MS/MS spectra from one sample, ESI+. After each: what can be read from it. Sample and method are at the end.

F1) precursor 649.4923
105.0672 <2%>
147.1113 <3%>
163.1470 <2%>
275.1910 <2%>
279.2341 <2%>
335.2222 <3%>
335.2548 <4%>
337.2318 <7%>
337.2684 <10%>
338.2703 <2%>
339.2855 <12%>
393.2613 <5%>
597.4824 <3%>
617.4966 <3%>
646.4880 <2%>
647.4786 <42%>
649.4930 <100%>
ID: Ion formula probably C37H68NaO7+. What was isolated is the M+2 isotope of that ion. Estimated probability 0.63. Eluted at 622 s.

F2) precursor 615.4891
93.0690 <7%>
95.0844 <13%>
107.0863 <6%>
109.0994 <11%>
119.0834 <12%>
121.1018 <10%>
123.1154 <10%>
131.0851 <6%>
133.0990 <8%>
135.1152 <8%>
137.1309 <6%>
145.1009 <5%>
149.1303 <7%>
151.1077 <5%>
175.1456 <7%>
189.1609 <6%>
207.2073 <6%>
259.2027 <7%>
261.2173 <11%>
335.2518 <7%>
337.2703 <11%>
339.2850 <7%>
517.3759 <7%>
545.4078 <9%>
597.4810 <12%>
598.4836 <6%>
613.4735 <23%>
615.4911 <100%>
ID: Small ions: 151.1077 C5H15N2O3+, 145.1009 C11H13+, 131.0851 C10H11+. Eluted at 626 s.

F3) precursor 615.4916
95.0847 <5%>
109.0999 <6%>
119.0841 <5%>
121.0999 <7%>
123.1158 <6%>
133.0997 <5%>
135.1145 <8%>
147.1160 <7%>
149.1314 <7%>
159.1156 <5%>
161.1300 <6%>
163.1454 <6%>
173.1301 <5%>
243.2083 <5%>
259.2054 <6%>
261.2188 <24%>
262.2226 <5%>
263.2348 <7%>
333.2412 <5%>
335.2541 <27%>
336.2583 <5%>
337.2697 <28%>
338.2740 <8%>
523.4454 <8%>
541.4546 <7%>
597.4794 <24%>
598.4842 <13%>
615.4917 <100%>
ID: Mass differences fit H2O to 597.4794. Eluted at 628 s.

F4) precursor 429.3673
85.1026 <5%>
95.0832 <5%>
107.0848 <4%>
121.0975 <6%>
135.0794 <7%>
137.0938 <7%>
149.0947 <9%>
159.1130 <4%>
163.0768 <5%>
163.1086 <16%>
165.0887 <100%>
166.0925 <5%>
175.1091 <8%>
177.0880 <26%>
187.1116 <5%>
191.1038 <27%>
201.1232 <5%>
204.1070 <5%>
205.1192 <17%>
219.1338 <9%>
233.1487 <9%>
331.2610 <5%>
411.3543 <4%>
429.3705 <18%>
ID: Ranked ion formulas (unconfirmed): C20H45N8O2+ 0.10. Small ions: 121.0975 C4H13N2O2+. Eluted at 638 s.

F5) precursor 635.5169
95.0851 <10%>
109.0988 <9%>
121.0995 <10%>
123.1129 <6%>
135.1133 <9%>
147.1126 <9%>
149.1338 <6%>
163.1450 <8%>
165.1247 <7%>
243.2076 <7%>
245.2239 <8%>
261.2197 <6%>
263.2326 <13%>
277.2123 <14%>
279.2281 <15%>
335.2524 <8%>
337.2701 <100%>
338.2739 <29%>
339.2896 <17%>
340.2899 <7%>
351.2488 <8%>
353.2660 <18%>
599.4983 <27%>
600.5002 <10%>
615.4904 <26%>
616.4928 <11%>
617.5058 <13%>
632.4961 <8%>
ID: Mass differences fit H2O to 617.5058. Small ions: 147.1126 C6H15N2O2+, 95.0851 C7H11+. Eluted at 640 s.

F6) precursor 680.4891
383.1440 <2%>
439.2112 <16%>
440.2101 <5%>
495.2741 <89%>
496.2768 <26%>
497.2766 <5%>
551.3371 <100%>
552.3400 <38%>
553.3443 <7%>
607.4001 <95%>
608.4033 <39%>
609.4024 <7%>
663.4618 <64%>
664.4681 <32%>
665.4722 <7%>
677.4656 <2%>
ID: Ranked ion formulas (unconfirmed): C42H66NO6+ 0.80. Top candidate: [M+NH4]+ of C42H62O6. Assuming C42H66NO6+: peaks explained: 663.4618 C42H63O6+, 607.4001 C38H55O6+, 551.3371 C34H47O6+, 495.2741 C30H39O6+, 439.2112 C26H31O6+. Mass differences fit NH3 to 663.4618. Eluted at 709 s.

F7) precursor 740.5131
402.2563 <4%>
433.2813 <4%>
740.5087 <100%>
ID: Ion formula probably C41H73NO8P+. What was isolated is the M+2 isotope of that ion. Estimated probability 0.55. Eluted at 750 s.

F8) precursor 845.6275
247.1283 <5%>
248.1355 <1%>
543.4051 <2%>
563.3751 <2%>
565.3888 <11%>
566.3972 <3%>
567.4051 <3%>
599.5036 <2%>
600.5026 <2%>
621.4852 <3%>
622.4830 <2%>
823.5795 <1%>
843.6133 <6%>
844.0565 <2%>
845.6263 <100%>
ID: C52H86NaO7+; most likely C52H86O7 as [M+Na]+. No structure assigned. Estimated probability 0.71. Eluted at 779 s.
Fragment ions: 543.4051 C34H55O5+; 565.3888 C36H53O5+; 566.3972 C36H54O5+•; 567.4051 C36H55O5+; 599.5036 C39H67O4+; 621.4852 C39H66NaO4+; 845.6263 precursor

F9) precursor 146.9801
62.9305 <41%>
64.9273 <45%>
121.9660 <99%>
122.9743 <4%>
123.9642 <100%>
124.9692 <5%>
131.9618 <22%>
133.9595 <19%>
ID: Likely inorganic or metal-containing ion. Estimated probability 0.80. Eluted at 787 s.

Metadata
Source given for the study: food metagenome
Instrument: maXis
Method: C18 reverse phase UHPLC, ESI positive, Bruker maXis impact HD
Setting: solid material, frozen
Food category: food_source_plant
Extract: ethanol-water (19:1)
Material: White_potato_hash_brown_from_frozen
Dataset: GFOP - Food - Beverage - Data set 1
